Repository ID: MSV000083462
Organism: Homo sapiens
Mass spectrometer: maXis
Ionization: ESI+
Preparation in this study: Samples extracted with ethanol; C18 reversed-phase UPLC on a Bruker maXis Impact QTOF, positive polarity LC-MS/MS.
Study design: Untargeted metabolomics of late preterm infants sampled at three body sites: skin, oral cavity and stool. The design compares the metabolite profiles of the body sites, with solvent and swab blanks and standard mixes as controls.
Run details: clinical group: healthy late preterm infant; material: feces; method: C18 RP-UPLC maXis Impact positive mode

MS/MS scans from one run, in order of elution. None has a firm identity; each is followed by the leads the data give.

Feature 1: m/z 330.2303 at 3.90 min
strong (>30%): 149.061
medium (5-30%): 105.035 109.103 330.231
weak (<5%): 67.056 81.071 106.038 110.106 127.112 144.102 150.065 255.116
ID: Ion formula probably C17H32NO5+.
Peak assignments: 330.231 C17H32NO5+ (precursor) | 149.061 C9H9O2+ | 109.103 C8H13+ | 105.035 C7H5O+

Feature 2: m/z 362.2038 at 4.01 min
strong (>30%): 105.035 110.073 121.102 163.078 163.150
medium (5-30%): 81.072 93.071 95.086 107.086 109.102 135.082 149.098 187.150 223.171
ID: Small ions: 121.102 C9H13+, 109.102 C8H13+, 93.071 C7H9+, 81.072 C6H9+.

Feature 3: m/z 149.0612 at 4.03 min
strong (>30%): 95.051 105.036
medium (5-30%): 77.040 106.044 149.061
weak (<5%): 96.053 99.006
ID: The ion is C9H9O2+. A better scan would help confirm this. Some main peaks are unassigned, so the spectrum may be mixed.

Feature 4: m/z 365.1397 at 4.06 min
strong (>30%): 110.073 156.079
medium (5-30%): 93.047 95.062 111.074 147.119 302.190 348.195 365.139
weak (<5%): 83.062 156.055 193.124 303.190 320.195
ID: Ion formula probably C20H22NaO5+. A better scan would help confirm this.
Peak assignments: 365.139 C20H22NaO5+ (precursor) | 147.119 C11H15+

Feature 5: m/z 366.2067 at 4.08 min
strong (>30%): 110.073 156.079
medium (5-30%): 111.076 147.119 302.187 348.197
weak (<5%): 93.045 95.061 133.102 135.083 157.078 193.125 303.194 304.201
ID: C18H28N3O5+; most likely C18H27N3O5 as [M+H]+. No structure assigned. A better scan would help confirm this.
Peak assignments: 302.187 C17H24N3O2+ (CH2O2 + H2O lost) | 95.061 C5H7N2+

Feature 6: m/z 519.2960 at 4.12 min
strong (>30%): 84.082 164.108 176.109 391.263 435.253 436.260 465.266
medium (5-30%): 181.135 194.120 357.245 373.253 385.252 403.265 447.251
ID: Ion formula probably C24H43N2O10+.
Peak assignments: 447.251 C24H35N2O6+ (H8O4 lost) | 435.253 C23H35N2O6+ (CH8O4 lost) | 403.265 C21H39O7+ | 391.263 C22H35N2O4+ | 373.253 C22H33N2O3+ | 357.245 C23H33O3+ | 194.120 C11H16NO2+ | 181.135 C10H17N2O+ | 176.109 C11H14NO+ | 164.108 C10H14NO+ | 84.082 C5H10N+

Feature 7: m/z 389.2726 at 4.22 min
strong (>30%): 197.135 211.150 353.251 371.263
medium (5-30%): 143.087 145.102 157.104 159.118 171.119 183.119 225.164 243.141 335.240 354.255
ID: [M+H-2H2O]+ of C24H40O6; probably CC(CCC(=O)O)C1CCC2C3C(O)C(O)C4CC(O)CCC4(C)C3CC(O)C12C or a near isomer.
Peak assignments: 371.263 C24H35O3+ (H2O lost) | 353.251 C24H33O2+ (2 H2O lost) | 335.240 C24H31O+ (3 H2O lost) | 243.141 C16H19O2+ | 225.164 C17H21+ | 211.150 C16H19+ | 197.135 C15H17+ | 183.119 C14H15+ | 171.119 C13H15+ | 159.118 C12H15+ | 145.102 C11H13+ | 143.087 C11H11+
Candidates, with the chance of each: 0.11 3beta,7alpha,12alpha-Trihydroxychol-5-en-24-oic Acid, CC(CCC(=O)O)C1CCC2C3C(O)C=C4CC(O)CCC4(C)C3CC(O)C12C as [M+H-H2O]+ | 0.05 CC(CCC(=O)O)C1CCC2C3C(O)C(O)C4CC(O)CCC4(C)C3CC(O)C12C as [M+H-2H2O]+ | 0.04 CC(CCC(=O)O)C1CCC2C3C(=O)C(O)C4CC(O)CCC4(C)C3CCC12C as [M+H-H2O]+ | 0.80 none of these

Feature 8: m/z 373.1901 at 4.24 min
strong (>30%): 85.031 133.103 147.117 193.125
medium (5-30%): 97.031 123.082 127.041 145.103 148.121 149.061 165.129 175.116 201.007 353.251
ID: Ion formula probably C18H29O8+. A better scan would help confirm this.
Peak assignments: 165.129 C11H17O+ | 149.061 C9H9O2+ | 147.117 C11H15+ | 145.103 C11H13+ | 133.103 C10H13+ | 127.041 C6H7O3+ | 123.082 C8H11O+

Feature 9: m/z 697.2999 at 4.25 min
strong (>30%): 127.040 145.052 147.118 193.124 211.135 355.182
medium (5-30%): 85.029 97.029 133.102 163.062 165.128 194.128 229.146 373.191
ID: Losses from the precursor: C12H20O10 to 373.191. Small ions: 85.029 C4H5O2+.

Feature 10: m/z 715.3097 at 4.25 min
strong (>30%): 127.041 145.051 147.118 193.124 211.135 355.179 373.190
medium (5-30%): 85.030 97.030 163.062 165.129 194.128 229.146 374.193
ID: Candidate ion formulas, none certain: C41H47O11+ (score 0.19, explains 97%). Small ions: 85.030 C4H5O2+.

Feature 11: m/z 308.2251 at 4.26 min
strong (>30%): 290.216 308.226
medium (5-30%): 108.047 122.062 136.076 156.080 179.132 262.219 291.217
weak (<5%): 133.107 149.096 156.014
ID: Ion formula probably C18H30NO3+. A better scan would help confirm this.

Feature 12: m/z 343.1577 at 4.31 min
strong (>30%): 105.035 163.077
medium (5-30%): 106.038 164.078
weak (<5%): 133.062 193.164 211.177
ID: Tentatively Di(propylene glycol) dibenzoate, CC(COCC(C)OC(=O)c1ccccc1)OC(=O)c1ccccc1 (C20H22O5, [M+H]+). Likely class: Benzene and substituted derivatives.
Peak assignments: 163.077 C10H11O2+ | 105.035 C7H5O+
Candidates for C20H22O5 [M+H]+, with the chance of each: 0.61 Di(propylene glycol) dibenzoate, CC(COCC(C)OC(=O)c1ccccc1)OC(=O)c1ccccc1 | 0.11 2-(2-benzoyloxypropoxy)propyl benzoate, CC(COC(=O)c1ccccc1)OCC(C)OC(=O)c1ccccc1 | 0.10 3-(3-benzoyloxypropoxy)propyl benzoate, O=C(OCCCOCCCOC(=O)c1ccccc1)c1ccccc1 | 0.09 2-(1-benzoyloxypropan-2-yloxy)propyl benzoate, CC(COC(=O)c1ccccc1)OC(C)COC(=O)c1ccccc1 | 0.09 none of these

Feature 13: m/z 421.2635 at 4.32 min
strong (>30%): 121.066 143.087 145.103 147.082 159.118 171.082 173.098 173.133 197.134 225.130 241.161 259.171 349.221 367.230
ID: Candidate ion formulas, none certain: C21H41O6S+ (score 0.11, explains 100%). Losses from the precursor: 3 H2O to 367.230.

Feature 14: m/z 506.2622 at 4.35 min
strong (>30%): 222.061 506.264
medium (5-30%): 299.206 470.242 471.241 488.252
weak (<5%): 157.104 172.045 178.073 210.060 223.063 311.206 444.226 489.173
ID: Losses from the precursor: H2O to 488.252, 2 H2O to 470.242.

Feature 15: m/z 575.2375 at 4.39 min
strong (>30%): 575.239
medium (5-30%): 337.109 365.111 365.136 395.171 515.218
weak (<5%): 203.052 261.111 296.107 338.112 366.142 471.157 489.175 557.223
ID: Candidate ion formulas, none certain: C32H35N2O8+ (score 0.12, explains 96%). Losses from the precursor: H2O to 557.223, C2H4O2 to 515.218, C6H12O6 to 395.171.

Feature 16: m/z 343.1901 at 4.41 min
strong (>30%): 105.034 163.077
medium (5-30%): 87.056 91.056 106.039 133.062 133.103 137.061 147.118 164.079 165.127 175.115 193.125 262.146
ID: Small ions: 87.056 C3H7N2O+.

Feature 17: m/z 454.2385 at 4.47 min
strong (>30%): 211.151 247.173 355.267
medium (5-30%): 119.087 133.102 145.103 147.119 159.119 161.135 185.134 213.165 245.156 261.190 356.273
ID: Unassigned.

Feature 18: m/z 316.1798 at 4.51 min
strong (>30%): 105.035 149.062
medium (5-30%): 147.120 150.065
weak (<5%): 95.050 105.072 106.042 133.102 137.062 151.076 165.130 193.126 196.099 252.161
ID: Ion formula probably C15H26NO6+. A better scan would help confirm this.
Peak assignments: 149.062 C9H9O2+ | 133.102 C10H13+ | 105.035 C7H5O+

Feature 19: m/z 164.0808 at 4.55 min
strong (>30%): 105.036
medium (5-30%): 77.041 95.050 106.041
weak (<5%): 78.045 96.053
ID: Ion formula probably C10H11O2+. What was isolated is the M+1 isotope of that ion.

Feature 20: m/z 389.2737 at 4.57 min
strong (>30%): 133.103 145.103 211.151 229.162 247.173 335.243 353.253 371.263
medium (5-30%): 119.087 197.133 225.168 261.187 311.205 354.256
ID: The ion is C24H37O4+.

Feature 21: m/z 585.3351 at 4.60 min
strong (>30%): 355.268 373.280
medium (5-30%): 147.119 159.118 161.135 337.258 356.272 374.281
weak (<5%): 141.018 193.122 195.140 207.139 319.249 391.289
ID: C30H49O11+; most likely C30H48O11 as [M+H]+. No structure assigned. Likely class: Steroids and steroid derivatives.
Peak assignments: 355.268 C24H35O2+ | 337.258 C17H37O6+ | 207.139 C13H19O2+ | 159.118 C12H15+ | 147.119 C11H15+
Candidates for C30H48O11 [M+H]+, with the chance of each: 0.08 hyocholate 6-O-(beta-glucuronate), CC(CCC(=O)O)C1CCC2C3C(O)C(OC4OC(C(=O)O)C(O)C(O)C4O)C4CC(O)CCC4(C)C3CCC12C | 0.06 CC(CCC(=O)O)C1CCC2C3C(OC4OC(C(=O)O)C(O)C(O)C4O)C(O)C4CC(O)CCC4(C)C3CCC12C | 0.86 none of these

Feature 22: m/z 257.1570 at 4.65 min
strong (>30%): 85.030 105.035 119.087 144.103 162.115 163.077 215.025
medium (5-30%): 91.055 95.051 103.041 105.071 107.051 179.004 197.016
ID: Ion formula probably C17H21O2+. A better scan would help confirm this.
Peak assignments: 163.077 C10H11O2+ (C7H10 lost) | 119.087 C9H11+ | 107.051 C7H7O+ | 105.071 C8H9+ | 105.035 C7H5O+ | 95.051 C6H7O+ | 91.055 C7H7+ | 85.030 C4H5O2+

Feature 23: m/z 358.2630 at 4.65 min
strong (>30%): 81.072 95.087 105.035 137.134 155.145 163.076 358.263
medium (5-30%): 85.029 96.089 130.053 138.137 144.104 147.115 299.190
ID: C19H36NO5+; most likely C19H35NO5 as [M+H]+. No structure assigned.
Peak assignments: 358.263 C19H36NO5+ (precursor) | 163.076 C10H11O2+ | 147.115 C11H15+ | 144.104 C7H14NO2+ | 137.134 C10H17+ | 105.035 C7H5O+ | 95.087 C7H11+ | 85.029 C4H5O2+

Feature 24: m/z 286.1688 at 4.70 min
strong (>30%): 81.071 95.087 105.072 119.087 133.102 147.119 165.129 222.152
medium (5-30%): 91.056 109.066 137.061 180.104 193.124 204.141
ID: Ion formula probably C14H24NO5+. A better scan would help confirm this.
Peak assignments: 222.152 C13H20NO2+ (CH2O2 + H2O lost) | 193.124 C12H17O2+ (C2H7NO3 lost) | 180.104 C10H14NO2+ | 165.129 C11H17O+ | 137.061 C8H9O2+ | 133.102 C10H13+ | 119.087 C9H11+ | 109.066 C7H9O+ | 105.072 C8H9+ | 95.087 C7H11+ | 91.056 C7H7+ | 81.071 C6H9+

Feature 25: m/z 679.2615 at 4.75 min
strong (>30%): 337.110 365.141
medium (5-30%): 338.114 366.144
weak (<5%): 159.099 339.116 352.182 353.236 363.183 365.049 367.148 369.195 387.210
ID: Candidate ion formulas, none certain: C33H43O15+ (score 0.50, explains 97%).

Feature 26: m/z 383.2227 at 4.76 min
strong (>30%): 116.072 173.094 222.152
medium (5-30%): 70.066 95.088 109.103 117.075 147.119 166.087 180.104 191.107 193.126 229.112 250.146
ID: Ion formula probably C19H31N2O6+. A better scan would help confirm this.
Peak assignments: 250.146 C14H20NO3+ | 222.152 C13H20NO2+ | 191.107 C12H15O2+ | 180.104 C10H14NO2+ | 173.094 C7H13N2O3+ | 166.087 C9H12NO2+ | 116.072 C5H10NO2+ | 109.103 C8H13+ | 70.066 C4H8N+

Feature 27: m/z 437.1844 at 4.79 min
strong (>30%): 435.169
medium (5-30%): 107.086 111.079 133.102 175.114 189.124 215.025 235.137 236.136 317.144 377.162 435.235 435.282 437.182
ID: Candidate ion formulas, none certain: C23H25N4O5+ (score 0.18, explains 83%). Losses from the precursor: C2H4O2 to 377.162. Small ions: 107.086 C8H11+.

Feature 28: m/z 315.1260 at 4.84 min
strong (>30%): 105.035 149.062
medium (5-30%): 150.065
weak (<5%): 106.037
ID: [M+H]+ of C18H18O5; probably Diethylene glycol dibenzoate, O=C(OCCOCCOC(=O)c1ccccc1)c1ccccc1 or a near isomer.
Peak assignments: 149.062 C9H9O2+ | 105.035 C7H5O+
Candidates for C18H18O5 [M+H]+, with the chance of each: 0.48 Diethylene glycol dibenzoate, O=C(OCCOCCOC(=O)c1ccccc1)c1ccccc1 | 0.52 none of these

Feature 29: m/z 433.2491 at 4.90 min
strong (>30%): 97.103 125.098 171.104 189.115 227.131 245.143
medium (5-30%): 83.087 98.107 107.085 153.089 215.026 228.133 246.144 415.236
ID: Ion formula probably C21H37O9+. A better scan would help confirm this.
Peak assignments: 415.236 C21H35O8+ (H2O lost) | 189.115 C9H17O4+ | 171.104 C9H15O3+ | 125.098 C8H13O+ | 107.085 C8H11+ | 97.103 C7H13+ | 83.087 C6H11+
